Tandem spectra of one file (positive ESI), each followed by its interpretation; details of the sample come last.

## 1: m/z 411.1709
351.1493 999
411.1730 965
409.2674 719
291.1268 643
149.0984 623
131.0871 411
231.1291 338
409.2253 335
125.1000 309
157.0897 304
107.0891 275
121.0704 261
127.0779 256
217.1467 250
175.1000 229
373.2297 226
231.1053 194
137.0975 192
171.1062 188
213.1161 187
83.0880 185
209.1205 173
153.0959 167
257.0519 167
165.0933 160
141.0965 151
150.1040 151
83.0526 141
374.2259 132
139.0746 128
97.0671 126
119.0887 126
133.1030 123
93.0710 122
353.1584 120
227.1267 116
Mass differences fit C2H4O2 to 351.1493, C6H12O6 to 231.1053. Fragments with one fitting formula: 97.0671 C6H9O+, 93.0710 C7H9+. Observed at 4.4 min.

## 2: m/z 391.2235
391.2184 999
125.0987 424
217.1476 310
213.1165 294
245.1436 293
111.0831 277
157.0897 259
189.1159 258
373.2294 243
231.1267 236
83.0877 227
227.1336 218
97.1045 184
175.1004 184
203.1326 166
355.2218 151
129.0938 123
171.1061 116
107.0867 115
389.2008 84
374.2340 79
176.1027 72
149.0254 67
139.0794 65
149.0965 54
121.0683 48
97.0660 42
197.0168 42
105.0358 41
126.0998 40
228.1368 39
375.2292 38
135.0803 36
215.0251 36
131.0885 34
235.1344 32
Best ion formula, uncertain: C19H32N2NaO5+. Another ion of the same compound would help confirm this. Observed at 4.4 min.

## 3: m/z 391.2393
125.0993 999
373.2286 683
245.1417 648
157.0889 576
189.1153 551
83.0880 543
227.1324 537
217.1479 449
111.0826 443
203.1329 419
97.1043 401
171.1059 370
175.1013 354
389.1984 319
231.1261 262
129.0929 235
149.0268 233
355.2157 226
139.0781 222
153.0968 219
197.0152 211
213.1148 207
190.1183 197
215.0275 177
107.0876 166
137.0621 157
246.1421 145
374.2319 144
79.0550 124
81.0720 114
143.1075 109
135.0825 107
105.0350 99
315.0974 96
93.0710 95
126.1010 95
Best ion formula, uncertain: C19H35O8+. This scan alone may not settle the call. Much of the strong signal is not assigned to this ion. Observed at 4.4 min.

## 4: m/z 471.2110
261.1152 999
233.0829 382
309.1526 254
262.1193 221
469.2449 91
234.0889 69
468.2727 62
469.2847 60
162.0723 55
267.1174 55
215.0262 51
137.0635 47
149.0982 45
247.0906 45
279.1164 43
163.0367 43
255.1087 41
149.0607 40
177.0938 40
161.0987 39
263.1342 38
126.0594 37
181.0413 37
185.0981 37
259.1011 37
C23H32N2NaO7+; most likely C23H32N2O7 as [M+Na]+. No structure assigned. Another ion of the same compound would help confirm this. Observed at 4.5 min.
Annotated peaks: m/z 149.0982 C10H13O+ | m/z 233.0829 C13H13O4+ | m/z 261.1152 C15H17O4+ | m/z 309.1526 C20H21O3+ (C3H11N2NaO4 lost)

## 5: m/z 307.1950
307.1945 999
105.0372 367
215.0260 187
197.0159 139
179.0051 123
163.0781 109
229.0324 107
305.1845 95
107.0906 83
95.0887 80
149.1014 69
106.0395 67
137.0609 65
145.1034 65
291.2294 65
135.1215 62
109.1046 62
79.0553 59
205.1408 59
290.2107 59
Best ion formula, uncertain: C18H27O4+. This scan alone may not settle the call. Much of the strong signal is not assigned to this ion. Observed at 4.5 min.

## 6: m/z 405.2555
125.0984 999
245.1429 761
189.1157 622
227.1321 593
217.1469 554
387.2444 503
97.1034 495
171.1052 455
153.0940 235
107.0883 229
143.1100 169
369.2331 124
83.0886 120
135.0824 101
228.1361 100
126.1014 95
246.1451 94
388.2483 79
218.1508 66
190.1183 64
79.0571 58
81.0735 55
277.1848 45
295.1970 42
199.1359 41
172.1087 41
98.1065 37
Best ion formula, uncertain: C20H37O8+. Observed at 4.7 min.

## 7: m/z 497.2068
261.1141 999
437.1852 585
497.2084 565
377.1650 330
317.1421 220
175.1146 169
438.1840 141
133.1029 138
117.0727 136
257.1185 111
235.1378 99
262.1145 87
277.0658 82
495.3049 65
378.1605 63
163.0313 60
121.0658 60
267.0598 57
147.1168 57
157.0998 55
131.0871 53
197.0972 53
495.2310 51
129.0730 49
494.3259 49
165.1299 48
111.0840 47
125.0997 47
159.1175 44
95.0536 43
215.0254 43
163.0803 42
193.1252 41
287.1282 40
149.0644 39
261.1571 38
Mass differences fit C2H4O2 to 437.1852, C6H12O6 to 317.1421. Observed at 4.8 min.

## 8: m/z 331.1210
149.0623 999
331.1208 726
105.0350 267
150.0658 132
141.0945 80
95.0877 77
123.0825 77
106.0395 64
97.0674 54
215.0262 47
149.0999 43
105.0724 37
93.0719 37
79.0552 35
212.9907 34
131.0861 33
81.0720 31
Best ion formula, uncertain: C18H19O6+. This scan alone may not settle the call. Much of the strong signal is not assigned to this ion. Observed at 4.8 min.

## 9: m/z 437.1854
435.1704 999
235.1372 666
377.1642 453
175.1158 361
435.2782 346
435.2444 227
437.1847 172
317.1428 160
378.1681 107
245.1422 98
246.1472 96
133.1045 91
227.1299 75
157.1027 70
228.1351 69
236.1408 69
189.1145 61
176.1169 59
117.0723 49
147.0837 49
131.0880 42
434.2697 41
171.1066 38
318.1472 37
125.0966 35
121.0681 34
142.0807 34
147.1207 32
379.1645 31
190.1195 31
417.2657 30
Best ion formula, uncertain: C20H30NaO9+. This scan alone may not settle the call. Much of the strong signal is not assigned to this ion. Observed at 4.8 min.

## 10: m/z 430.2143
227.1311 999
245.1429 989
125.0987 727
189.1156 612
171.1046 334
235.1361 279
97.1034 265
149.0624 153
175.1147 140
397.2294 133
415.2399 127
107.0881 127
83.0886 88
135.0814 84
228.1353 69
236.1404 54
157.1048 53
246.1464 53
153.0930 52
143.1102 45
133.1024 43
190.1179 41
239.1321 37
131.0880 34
Best ion formula, uncertain: C20H32NO9+. This scan alone may not settle the call. Observed at 4.8 min.
Annotated peaks: m/z 97.1034 C7H13+ | m/z 133.1024 C10H13+ | m/z 135.0814 C9H11O+ | m/z 153.0930 C9H13O2+

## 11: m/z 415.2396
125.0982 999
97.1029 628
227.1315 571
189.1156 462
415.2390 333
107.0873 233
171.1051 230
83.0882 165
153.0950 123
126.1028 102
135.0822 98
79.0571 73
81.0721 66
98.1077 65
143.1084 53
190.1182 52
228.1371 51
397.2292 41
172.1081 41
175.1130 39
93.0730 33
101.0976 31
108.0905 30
Best ion formula, uncertain: C21H35O8+. Observed at 4.9 min.
Annotated peaks: m/z 97.1029 C7H13+ | m/z 107.0873 C8H11+ | m/z 125.0982 C8H13O+ | m/z 135.0822 C9H11O+ | m/z 143.1084 C8H15O2+ | m/z 415.2390 C21H35O8+ (precursor)

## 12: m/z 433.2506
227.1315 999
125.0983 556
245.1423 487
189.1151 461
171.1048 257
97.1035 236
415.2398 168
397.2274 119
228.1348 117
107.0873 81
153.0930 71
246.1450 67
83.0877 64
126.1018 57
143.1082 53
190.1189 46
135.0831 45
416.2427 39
Best ion formula, uncertain: C21H37O9+. This scan alone may not settle the call. Much of the strong signal is not assigned to this ion. Observed at 4.9 min.

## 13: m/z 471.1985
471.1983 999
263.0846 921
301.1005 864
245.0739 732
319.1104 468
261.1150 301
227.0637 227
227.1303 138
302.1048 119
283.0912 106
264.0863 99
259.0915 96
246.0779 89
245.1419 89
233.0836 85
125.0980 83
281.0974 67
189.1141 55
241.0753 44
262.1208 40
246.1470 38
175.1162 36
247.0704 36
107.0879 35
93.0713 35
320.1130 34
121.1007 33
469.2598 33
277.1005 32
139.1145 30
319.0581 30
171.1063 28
Best ion formula, uncertain: C24H32NaO8+. This scan alone may not settle the call. Much of the strong signal is not assigned to this ion. Observed at 4.9 min.

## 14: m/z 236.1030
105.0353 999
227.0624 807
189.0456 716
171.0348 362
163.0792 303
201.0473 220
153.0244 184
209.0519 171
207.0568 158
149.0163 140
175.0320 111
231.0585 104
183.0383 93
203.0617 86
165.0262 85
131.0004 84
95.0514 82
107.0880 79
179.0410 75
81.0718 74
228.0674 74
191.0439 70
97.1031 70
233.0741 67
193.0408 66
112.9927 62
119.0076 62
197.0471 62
Fragments with one fitting formula: 97.1031 C7H13+, 95.0514 C6H7O+, 81.0718 C6H9+. Observed at 4.9 min.

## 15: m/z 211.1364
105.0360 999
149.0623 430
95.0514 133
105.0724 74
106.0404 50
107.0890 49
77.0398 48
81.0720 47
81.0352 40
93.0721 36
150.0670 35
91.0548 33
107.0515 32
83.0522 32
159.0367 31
The ion is C12H19O3+. This scan alone may not settle the call. Much of the strong signal is not assigned to this ion. Observed at 4.9 min.

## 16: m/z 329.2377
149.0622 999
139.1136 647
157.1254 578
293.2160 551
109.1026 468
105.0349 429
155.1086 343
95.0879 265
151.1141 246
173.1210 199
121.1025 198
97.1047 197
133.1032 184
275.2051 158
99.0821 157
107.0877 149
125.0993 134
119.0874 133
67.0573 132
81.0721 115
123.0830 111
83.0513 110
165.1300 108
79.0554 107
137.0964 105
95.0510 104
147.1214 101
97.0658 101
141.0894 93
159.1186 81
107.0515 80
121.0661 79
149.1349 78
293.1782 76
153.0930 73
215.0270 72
The ion is C18H33O5+. Another ion of the same compound would help confirm this. Observed at 5.0 min.
Annotated peaks: m/z 79.0554 C6H7+ | m/z 83.0513 C5H7O+ | m/z 95.0510 C6H7O+ | m/z 97.0658 C6H9O+ | m/z 99.0821 C6H11O+ | m/z 105.0349 C7H5O+ | m/z 107.0877 C8H11+ | m/z 109.1026 C8H13+ | m/z 119.0874 C9H11+ | m/z 121.0661 C8H9O+ | m/z 121.1025 C9H13+ | m/z 133.1032 C10H13+ (C8H20O5 lost) | m/z 137.0964 C9H13O+ (C9H20O4 lost) | m/z 139.1136 C9H15O+ (C9H18O4 lost) | m/z 149.1349 C11H17+ (C7H16O5 lost) | m/z 151.1141 C10H15O+ (C8H18O4 lost) | m/z 153.0930 C9H13O2+ (C9H20O3 lost) | m/z 155.1086 C9H15O2+ (C9H18O3 lost) | m/z 159.1186 C12H15+ (C6H18O5 lost) | m/z 165.1300 C11H17O+ (C7H16O4 lost)

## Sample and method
Source: Homo sapiens
MS platform: maXis
Study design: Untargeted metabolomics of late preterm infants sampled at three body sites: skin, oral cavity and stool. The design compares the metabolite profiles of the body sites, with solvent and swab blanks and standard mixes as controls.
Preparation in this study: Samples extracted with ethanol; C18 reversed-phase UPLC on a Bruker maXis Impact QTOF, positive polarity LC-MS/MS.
Material: oral cavity swab
Clinical group: healthy late preterm infant
Method: C18 RP-UPLC maXis Impact positive mode
